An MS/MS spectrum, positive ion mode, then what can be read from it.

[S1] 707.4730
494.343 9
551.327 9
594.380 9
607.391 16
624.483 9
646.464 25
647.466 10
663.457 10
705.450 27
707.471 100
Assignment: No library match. No formula scored well. Retention 632 s.

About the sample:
Organism or sample type: Pseudomonas aeruginosa
Mass spectrometer: maXis
Preparation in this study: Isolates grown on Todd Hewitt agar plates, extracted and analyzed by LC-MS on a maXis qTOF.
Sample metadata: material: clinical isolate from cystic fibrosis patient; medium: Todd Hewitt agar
Study: CF Strains Todd Hewitt Agar
Repository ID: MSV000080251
